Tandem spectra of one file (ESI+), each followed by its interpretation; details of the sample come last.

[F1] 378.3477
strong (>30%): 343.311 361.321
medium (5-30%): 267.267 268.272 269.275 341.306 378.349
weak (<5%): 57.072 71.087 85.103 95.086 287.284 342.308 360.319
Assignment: Tentative composition C21H46NO4+. The selected precursor is its M+2 isotope peak. Eluted at 221 s.

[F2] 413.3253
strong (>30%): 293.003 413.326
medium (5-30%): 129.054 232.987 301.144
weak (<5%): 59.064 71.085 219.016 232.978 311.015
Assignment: Tentative composition C24H45O5+. This spectrum alone may not be enough to confirm it. Eluted at 222 s.

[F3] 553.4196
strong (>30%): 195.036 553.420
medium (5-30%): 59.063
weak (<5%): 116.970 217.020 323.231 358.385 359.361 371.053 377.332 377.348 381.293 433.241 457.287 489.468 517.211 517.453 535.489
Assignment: The ion is C31H57N2O6+. This ion alone may not settle the call. Eluted at 238 s.

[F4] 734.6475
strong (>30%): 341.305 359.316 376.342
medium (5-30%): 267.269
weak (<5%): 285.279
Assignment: A weak lead: MG 18:0, C21H42O4, [2M+NH4]+. This ion alone may not settle the call. Eluted at 227 s.
Peak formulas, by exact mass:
267.269: C18H35O+
341.305: C21H41O3+
359.316: C21H43O4+
376.342: C21H46NO4+

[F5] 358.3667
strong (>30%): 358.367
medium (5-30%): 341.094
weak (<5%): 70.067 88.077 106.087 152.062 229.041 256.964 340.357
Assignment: Tentative composition C22H48NO2+. This scan alone may not settle the call. Eluted at 233 s.

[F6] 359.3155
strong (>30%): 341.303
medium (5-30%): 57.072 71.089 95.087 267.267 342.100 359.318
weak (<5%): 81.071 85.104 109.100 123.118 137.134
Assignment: Probably MG 18:0, C21H42O4, as [M+H]+. Eluted at 247 s.
Peak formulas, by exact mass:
81.071: C6H9+
267.267: C18H35O+ loss of C3H8O3
341.303: C21H41O3+ loss of H2O
359.318: precursor

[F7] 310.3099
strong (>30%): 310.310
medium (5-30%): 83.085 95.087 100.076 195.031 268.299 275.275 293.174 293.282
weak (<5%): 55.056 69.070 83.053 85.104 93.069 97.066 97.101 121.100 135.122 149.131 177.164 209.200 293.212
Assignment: The ion is C20H40NO+. Eluted at 221 s.

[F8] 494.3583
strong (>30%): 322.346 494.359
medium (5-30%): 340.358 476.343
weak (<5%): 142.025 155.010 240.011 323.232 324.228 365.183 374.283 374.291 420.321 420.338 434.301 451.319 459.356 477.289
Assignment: Probably LPE O-20:1, C25H52NO6P, as [M+H]+. Eluted at 237 s.
Peak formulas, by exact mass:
322.346: C22H44N+ loss of C3H9O6P
324.228: C15H35NO4P+ loss of C10H18O2
340.358: C22H46NO+ loss of C3H7O5P
420.321: C22H47NO4P+ loss of C3H6O2
434.301: C22H45NO5P+ loss of C3H8O
451.319: C23H48O6P+ loss of C2H5N
494.359: precursor

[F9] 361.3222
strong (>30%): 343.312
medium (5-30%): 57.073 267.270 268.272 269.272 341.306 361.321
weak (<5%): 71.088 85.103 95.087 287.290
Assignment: Tentative composition C21H43O4+. The selected precursor is its M+2 isotope peak. Eluted at 226 s.

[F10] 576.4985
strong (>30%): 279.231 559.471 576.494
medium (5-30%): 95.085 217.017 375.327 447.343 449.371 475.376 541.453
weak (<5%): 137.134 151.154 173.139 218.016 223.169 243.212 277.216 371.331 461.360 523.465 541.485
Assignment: Tentative formulas, best first: C36H66NO4+ (77% of fragment height). Top candidate: [M+NH4]+ of C36H62O4. Under C36H66NO4+: fragment formulas: 559.471 C36H63O4+, 475.376 C30H51O4+, 375.327 C25H43O2+, 279.231 C18H31O2+, 243.212 C18H27+, 137.134 C10H17+, 95.085 C7H11+. Eluted at 248 s.

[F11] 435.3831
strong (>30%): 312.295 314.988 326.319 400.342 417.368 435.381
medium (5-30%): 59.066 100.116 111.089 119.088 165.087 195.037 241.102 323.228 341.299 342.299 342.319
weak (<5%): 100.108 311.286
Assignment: Tentative composition C28H51O3+. This scan alone may not settle the call. Eluted at 244 s.

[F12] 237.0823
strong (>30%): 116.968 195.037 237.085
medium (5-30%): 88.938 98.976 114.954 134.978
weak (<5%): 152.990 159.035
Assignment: Reads as calcium adduct ion (CaC8H21O3S+). Eluted at 246 s.

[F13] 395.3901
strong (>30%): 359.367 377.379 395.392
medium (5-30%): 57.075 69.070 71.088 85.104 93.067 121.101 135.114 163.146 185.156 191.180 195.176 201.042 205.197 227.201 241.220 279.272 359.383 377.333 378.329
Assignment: Probably FA 26:1, C26H50O2, as [M+H]+. This scan alone may not settle the call. Eluted at 227 s.
Peak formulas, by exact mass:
69.070: C5H9+
121.101: C9H13+
191.180: C14H23+
195.176: C13H23O+
205.197: C15H25+ loss of C11H26O2
227.201: C14H27O2+ loss of C12H24
359.367: C26H47+ loss of 2 H2O
377.379: C26H49O+ loss of H2O
395.392: precursor

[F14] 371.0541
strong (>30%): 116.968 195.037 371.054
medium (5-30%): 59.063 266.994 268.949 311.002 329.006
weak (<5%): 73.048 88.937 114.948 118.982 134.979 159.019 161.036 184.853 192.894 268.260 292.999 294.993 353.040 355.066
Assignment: Likely metal adduct ion. This scan alone may not settle the call. Eluted at 242 s.

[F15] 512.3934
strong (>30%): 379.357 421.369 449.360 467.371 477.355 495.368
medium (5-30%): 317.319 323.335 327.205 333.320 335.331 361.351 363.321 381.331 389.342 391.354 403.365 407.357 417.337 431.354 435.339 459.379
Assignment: Mass differences fit NH3 to 495.368. Eluted at 237 s.

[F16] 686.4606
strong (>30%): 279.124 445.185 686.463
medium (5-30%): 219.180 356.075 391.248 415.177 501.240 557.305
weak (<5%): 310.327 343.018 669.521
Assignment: Ion C40H64NO8+, likely [M+NH4]+ of C40H60O8; structure open. Eluted at 223 s.
Peak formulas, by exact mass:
279.124: C15H19O5+
391.248: C23H35O5+
415.177: C23H27O7+
445.185: C24H29O8+
686.463: precursor
Chance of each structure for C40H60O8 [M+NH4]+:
0.17 CC(C)(C)c1cc(CCC(=O)OCC2(COC(=O)CCc3cc(C(C)(C)C)c(O)c(C(C)(C)C)c3)COCOC2)cc(C(C)(C)C)c1O (in silico)
0.83 none of these

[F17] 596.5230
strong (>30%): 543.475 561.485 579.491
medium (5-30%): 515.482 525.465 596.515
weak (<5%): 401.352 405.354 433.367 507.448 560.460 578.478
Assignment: Tentative composition C36H70NO5+. Eluted at 222 s.
Peak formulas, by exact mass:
515.482: C35H63O2+ loss of CH7NO3
525.465: C36H61O2+ loss of H9NO3
543.475: C36H63O3+ loss of 2 H2O + NH3
561.485: C36H65O4+ loss of H2O + NH3

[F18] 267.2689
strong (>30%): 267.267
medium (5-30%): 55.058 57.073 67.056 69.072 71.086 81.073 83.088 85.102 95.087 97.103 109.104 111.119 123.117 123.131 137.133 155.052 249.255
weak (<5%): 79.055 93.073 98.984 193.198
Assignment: The ion is C18H35O+. This scan alone may not settle the call. Eluted at 224 s.

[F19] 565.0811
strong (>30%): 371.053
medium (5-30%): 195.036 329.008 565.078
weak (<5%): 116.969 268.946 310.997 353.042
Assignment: Tentative formulas, best first: C27H22N2O8PS+ (96% of fragment height). Eluted at 246 s.

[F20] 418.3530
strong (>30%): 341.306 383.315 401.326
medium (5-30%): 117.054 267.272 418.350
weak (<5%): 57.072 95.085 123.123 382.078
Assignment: Ion C23H48NO5+, likely [M+NH4]+ of C23H44O5; structure open. Likely class: Glycerolipids. Eluted at 248 s.
Peak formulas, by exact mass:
117.054: C5H9O3+
341.306: C21H41O3+ loss of C2H7NO2
383.315: C23H43O4+ loss of H2O + NH3
401.326: C23H45O5+ loss of NH3
418.350: precursor

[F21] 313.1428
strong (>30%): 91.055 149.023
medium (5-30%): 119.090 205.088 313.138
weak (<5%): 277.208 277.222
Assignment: Likely Benzyl butyl phthalate, CCCCOC(=O)c1ccccc1C(=O)OCc1ccccc1 or a close isomer (C19H20O4, [M+H]+). Eluted at 247 s.
Peak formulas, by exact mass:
91.055: C7H7+
149.023: C8H5O3+ loss of C11H16O
Chance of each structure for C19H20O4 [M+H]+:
0.46 Benzyl butyl phthalate, CCCCOC(=O)c1ccccc1C(=O)OCc1ccccc1
0.54 none of these

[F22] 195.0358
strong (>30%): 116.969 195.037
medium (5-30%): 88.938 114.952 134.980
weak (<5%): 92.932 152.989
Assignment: Likely inorganic or metal-containing ion. Eluted at 249 s.

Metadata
Organism: Homo sapiens
Clinical group: bipolar disorder (type I)
Material: fasted plasma
Method: positive mode QTOF
Title: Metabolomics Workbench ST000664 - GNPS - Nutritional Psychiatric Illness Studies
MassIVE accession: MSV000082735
